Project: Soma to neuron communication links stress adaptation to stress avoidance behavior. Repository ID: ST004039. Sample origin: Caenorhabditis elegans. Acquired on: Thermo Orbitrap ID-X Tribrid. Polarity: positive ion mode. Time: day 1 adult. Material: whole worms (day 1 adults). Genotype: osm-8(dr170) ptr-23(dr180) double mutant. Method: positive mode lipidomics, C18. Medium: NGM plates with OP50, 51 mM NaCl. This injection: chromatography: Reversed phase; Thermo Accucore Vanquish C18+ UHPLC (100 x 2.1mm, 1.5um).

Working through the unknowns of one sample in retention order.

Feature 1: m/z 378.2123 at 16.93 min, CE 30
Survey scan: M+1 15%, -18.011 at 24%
strong (>30%): 74.0962 [C4H12N+] 88.1123 [C5H14N+] 71.0491 [C4H7O+] 101.0597 [C5H9O2+] 142.0989 208.1226
Assignment: Best ion formula, uncertain: C17H32NO8+. This scan alone may not settle the call.

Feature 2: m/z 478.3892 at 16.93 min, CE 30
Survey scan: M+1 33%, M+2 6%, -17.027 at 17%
strong (>30%): 88.1119 [C5H14N+]
medium (5-30%): 59.0603
weak (<5%): 57.0024 97.0649 [C6H9O+]
Assignment: Best ion formula, uncertain: C29H52NO4+.

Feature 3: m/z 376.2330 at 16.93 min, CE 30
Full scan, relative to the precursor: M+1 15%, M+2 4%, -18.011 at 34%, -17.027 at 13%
strong (>30%): 88.1119 [C5H14N+] 97.0646 [C6H9O+] 145.8497 268.8274
Assignment: Best ion formula, uncertain: C18H34NO7+. This scan alone may not settle the call.

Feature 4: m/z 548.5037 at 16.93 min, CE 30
strong (>30%): 88.1120 149.0595 [C9H9O2+] 107.0488 [C7H7O+] 59.0606 502.2088 221.1842
Assignment: Composition C35H66NO3+; not identified further. Class: Fatty Acyls. This scan alone may not settle the call. The spectrum may be mixed.

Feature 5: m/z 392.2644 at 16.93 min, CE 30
strong (>30%): 149.0231 [C8H5O3+] 150.0267
medium (5-30%): 57.0698 [C4H9+] 71.0855 [C5H11+] 88.1120 [C5H14N+] 167.0341 [C8H7O4+]
Assignment: Best ion formula, uncertain: C19H38NO7+. This ion alone may not settle the call. The spectrum may be mixed.

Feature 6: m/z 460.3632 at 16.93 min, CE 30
strong (>30%): 88.1121 159.0656 [C7H11O4+] 119.0856 [C9H11+] 383.3165 102.1278 59.0605
medium (5-30%): 419.4959 241.7631 81.9326
Assignment: Best ion formula, uncertain: C25H50NO6+. The spectrum may be mixed.

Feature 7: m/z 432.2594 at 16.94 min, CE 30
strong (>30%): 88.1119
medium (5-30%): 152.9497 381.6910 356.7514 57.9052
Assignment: Low-mass fragments fit 88.1119 C5H14N+. Formula: undetermined. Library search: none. The spectrum may be mixed.

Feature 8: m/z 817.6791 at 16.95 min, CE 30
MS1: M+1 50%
strong (>30%): 184.0734 [C5H15NO4P+]
Assignment: Best ion formula, uncertain: C46H94N2O7P+.

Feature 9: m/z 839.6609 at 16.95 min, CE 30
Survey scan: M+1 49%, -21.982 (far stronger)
strong (>30%): 656.5956 780.5864 [C43H84NNaO7P+ loss of C3H9N]
medium (5-30%): 839.6537 [C46H93N2NaO7P+ (precursor)] 146.9821 [C2H5NaO4P+] 184.0736 657.6044
weak (<5%): 781.5893
Assignment: Likely the lipid SM 41:1;O3 (C46H93N2O7P, [M+Na]+).

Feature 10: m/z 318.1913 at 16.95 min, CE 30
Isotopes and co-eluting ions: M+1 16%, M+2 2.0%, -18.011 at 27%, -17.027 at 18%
strong (>30%): 99.0437 [C5H7O2+] 97.0645 [C6H9O+] 157.0833 281.0559 289.8376
Assignment: Best ion formula, uncertain: C15H28NO6+.

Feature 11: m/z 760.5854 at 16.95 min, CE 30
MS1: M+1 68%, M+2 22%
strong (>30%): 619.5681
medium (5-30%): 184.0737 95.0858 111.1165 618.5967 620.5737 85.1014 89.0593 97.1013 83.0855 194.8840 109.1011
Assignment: Composition C42H83NO8P+; not identified further.

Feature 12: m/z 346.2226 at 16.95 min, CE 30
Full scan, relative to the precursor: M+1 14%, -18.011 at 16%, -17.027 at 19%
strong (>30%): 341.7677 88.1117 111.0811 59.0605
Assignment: Composition C17H32NO6+; not identified further. This scan alone may not settle the call. Much of the strong signal is not assigned to this ion.

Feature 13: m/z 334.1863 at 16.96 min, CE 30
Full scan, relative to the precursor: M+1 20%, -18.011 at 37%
strong (>30%): 97.0649 [C6H9O+] 113.0595 [C6H9O2+] 101.0602 [C5H9O2+] 131.0702 [C6H11O3+] 99.0442 [C5H7O2+] 242.2197 65.9797
Assignment: Ion C15H28NO7+, likely [M+NH4]+ of C15H24O7; structure open.

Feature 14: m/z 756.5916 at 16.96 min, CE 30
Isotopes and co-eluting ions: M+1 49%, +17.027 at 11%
strong (>30%): 617.5864 [C41H77O3+] 85.1010 [C6H13+]
medium (5-30%): 83.0855 [C6H11+] 97.1010 [C7H13+] 618.5901 111.1168 [C8H15+] 81.0699 [C6H9+] 99.1168 [C7H15+] 109.1011 [C8H13+] 95.0855 [C7H11+] 125.1327 [C9H17+] 334.3128
weak (<5%): 184.0744 [C12H10NO+] 123.1167 [C9H15+]
Assignment: Best ion formula, uncertain: C43H83NO7P+. Class: Glycerophospholipids. This scan alone may not settle the call.

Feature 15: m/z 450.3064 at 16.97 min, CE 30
strong (>30%): 88.1119 [C5H14N+] 60.0808 [C3H10N+] 59.0603
medium (5-30%): 69.9226
Assignment: Best ion formula, uncertain: C22H44NO8+. This ion alone may not settle the call. The spectrum may be mixed.

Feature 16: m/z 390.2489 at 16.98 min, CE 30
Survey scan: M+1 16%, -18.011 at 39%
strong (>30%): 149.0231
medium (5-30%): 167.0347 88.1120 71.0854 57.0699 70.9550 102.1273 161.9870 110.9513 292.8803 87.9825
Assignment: Low-mass fragments fit 102.1273 C6H16N+, 88.1120 C5H14N+, 71.0854 C5H11+, 57.0699 C4H9+. Formula: undetermined. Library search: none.

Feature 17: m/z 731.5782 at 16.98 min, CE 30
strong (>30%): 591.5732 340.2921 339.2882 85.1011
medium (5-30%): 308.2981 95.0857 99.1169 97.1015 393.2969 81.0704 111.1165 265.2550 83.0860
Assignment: Composition C41H81NO7P+; not identified further. The selected precursor is its M+1 isotope peak.

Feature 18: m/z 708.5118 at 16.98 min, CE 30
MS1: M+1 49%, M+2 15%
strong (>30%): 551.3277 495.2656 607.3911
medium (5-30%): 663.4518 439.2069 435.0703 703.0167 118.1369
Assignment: Losses from the precursor: C2H7N to 663.4518. Tentative formulas, best first: C44H71NO4P+ (73% of fragment height). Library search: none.

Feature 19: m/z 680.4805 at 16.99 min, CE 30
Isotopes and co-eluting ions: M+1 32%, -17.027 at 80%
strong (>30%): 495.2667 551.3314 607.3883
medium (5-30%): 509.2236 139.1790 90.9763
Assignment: Best ion formula, uncertain: C42H67NO4P+. This scan alone may not settle the call.
